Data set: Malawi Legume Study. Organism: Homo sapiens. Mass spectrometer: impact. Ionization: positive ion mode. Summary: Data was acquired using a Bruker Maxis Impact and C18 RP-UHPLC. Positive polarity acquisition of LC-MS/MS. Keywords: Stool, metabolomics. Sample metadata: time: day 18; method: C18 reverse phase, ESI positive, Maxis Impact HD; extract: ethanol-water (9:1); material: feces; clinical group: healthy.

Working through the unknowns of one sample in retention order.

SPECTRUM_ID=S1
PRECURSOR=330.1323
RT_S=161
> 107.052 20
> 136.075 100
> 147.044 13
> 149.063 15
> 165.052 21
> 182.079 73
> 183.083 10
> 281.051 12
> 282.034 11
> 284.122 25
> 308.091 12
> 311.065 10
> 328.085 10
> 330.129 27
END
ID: C18H20NO5+; most likely C18H19NO5 as [M+H]+. No structure assigned.

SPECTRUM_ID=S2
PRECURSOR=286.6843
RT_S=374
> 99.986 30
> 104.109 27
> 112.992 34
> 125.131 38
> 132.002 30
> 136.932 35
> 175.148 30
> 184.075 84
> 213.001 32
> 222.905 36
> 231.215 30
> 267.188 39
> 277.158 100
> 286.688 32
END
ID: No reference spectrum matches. Formula: undetermined.

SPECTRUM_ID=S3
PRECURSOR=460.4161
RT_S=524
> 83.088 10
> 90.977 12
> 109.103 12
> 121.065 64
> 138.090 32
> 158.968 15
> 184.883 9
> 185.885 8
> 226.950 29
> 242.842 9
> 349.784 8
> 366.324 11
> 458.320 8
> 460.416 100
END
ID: Ion formula probably C30H54NO2+.

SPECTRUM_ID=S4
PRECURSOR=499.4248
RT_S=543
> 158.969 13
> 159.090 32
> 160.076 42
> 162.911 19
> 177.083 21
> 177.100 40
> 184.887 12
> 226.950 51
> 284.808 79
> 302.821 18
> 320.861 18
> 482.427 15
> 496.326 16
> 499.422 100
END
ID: The ion is C32H55N2O2+. This scan alone may not settle the call. Much of the strong signal is not assigned to this ion.
